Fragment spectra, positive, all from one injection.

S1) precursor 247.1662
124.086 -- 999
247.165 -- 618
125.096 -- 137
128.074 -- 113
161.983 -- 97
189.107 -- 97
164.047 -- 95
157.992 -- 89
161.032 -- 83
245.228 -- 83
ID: Ion formula C12H19N6+; adduct and structure open. This scan alone may not settle the call. Elutes at 514 s.
Peaks: 124.086: C6H10N3+ (loss of C6H9N3) | 247.165: C12H19N6+ (precursor)

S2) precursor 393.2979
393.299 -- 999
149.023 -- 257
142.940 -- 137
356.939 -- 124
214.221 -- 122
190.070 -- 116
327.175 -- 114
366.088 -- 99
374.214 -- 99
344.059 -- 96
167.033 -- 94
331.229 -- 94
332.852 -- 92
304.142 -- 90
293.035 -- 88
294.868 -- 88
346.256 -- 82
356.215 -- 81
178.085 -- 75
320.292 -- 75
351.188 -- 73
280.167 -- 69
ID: Best ion formula, uncertain: C24H41O4+. This scan alone may not settle the call. Elutes at 514 s.

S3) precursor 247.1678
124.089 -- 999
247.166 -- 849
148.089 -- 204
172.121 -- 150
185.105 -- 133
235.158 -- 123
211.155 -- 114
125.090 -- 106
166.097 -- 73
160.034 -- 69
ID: Possibly a dimer of the ion at 124.089. Tentative formulas, best first: C16H23O2+ (score 0.59, explains 42%). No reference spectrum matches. Elutes at 517 s.

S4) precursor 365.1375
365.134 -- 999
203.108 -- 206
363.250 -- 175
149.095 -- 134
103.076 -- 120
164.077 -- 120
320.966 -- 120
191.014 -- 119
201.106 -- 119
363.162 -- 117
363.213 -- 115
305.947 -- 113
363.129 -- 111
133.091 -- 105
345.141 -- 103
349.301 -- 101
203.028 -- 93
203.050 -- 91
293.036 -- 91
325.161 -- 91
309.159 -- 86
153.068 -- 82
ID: Best ion formula, uncertain: C20H22NaO5+. Another ion of the same compound would help confirm this. Elutes at 517 s.

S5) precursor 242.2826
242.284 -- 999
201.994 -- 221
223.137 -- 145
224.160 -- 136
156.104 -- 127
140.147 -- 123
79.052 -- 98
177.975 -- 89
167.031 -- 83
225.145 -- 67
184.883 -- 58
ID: Best ion formula, uncertain: C16H36N+. This scan alone may not settle the call. Elutes at 519 s.

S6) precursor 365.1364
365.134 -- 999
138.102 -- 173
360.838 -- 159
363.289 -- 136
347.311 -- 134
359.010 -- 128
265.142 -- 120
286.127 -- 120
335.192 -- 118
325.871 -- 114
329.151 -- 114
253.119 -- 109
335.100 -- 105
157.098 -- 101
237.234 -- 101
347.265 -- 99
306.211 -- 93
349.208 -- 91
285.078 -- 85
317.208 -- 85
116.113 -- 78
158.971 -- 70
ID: Best ion formula, uncertain: C20H22NaO5+. Another ion of the same compound would help confirm this. Elutes at 519 s.

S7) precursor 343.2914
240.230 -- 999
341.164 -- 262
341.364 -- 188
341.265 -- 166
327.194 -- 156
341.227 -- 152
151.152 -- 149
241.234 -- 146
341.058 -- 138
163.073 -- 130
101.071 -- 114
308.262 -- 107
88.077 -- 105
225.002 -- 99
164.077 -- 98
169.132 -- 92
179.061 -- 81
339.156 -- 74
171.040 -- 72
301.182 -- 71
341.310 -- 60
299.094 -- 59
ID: Fragments with one fitting formula: 101.071 C4H9N2O+, 88.077 C4H10NO+. No confident formula. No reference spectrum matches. Elutes at 519 s.

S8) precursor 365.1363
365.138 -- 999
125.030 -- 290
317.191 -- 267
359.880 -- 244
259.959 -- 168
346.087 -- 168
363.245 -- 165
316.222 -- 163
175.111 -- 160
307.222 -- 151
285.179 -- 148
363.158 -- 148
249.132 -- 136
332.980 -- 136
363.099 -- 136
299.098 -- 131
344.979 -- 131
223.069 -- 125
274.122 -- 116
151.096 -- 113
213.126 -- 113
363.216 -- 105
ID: Ion formula C20H22NaO5+; adduct and structure open. Another ion of the same compound would help confirm this. Much of the strong signal is not assigned to this ion. Elutes at 520 s.

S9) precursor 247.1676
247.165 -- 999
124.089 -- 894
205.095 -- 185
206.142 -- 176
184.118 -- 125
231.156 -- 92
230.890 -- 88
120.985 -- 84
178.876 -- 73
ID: Ion formula C12H19N6+; adduct and structure open. This scan alone may not settle the call. Elutes at 521 s.

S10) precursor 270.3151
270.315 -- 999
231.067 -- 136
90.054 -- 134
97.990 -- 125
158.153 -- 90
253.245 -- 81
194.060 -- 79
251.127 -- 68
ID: Best ion formula, uncertain: C18H40N+. Elutes at 522 s.

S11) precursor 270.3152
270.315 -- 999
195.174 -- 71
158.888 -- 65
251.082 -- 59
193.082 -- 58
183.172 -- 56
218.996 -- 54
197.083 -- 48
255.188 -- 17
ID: Best ion formula, uncertain: C18H40N+. Elutes at 523 s.

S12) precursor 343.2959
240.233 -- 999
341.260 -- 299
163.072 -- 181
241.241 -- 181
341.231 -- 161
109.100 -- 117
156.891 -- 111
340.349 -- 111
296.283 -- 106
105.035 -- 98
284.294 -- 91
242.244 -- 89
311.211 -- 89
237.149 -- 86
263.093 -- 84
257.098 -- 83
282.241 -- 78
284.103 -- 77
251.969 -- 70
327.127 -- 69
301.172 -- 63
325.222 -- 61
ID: Best ion formula, uncertain: C19H39N2O3+. Elutes at 523 s.
Peaks: 109.100: C8H13+ | 240.233: C15H30NO+ (loss of C4H9NO2) | 282.241: C17H32NO2+ (loss of C2H7NO) | 284.294: C18H38NO+ (loss of CHNO2)

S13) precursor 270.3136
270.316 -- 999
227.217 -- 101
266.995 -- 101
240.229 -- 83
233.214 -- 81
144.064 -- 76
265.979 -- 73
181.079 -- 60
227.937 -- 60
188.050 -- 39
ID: Best ion formula, uncertain: C18H40N+. This scan alone may not settle the call. Elutes at 524 s.

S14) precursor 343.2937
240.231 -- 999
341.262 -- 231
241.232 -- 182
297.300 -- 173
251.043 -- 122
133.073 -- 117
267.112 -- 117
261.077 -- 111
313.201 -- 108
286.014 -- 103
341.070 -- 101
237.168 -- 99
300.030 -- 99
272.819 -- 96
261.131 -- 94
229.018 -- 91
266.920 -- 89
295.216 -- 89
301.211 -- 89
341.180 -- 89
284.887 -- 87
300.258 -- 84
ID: Best ion formula, uncertain: C19H39N2O3+. Elutes at 525 s.

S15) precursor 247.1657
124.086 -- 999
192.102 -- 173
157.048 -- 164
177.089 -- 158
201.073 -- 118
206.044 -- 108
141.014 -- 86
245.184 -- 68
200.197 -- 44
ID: Best ion formula, uncertain: C11H23N2O4+. This scan alone may not settle the call. Much of the strong signal is not assigned to this ion. Elutes at 527 s.

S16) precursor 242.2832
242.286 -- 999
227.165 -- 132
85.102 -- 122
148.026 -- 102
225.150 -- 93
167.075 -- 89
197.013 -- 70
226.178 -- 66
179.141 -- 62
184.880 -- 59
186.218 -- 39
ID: Best ion formula, uncertain: C16H36N+. Elutes at 527 s.

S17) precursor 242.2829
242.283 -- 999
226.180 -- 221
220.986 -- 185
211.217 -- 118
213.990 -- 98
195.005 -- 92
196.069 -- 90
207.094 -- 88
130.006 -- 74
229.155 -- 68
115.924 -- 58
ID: Best ion formula, uncertain: C16H36N+. Elutes at 528 s.

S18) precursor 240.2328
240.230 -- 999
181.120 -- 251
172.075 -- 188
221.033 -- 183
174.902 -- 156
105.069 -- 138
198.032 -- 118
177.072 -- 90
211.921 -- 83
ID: Best ion formula, uncertain: C15H30NO+. This scan alone may not settle the call. Elutes at 530 s.

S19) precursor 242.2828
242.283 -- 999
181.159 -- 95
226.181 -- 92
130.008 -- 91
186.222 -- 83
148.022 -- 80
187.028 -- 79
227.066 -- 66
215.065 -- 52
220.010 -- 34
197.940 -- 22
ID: Best ion formula, uncertain: C16H36N+. Elutes at 531 s.

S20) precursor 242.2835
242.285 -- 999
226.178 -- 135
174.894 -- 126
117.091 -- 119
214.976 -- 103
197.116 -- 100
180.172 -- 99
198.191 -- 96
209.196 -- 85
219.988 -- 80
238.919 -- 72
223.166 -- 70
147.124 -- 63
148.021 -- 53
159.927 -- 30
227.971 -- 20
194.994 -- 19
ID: Best ion formula, uncertain: C16H36N+. Elutes at 533 s.

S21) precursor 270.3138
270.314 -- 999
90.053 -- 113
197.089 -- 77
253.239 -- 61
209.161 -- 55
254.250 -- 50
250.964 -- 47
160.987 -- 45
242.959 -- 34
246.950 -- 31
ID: Best ion formula, uncertain: C18H40N+. This scan alone may not settle the call. Elutes at 534 s.

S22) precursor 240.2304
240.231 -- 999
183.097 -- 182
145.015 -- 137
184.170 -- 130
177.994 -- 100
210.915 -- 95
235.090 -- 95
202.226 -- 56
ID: Best ion formula, uncertain: C15H30NO+. This scan alone may not settle the call. Elutes at 535 s.

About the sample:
MS platform: maXis
Study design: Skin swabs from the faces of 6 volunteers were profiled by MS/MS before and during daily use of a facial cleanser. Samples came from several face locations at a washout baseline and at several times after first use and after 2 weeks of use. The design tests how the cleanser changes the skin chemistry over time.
Run type: blank
Data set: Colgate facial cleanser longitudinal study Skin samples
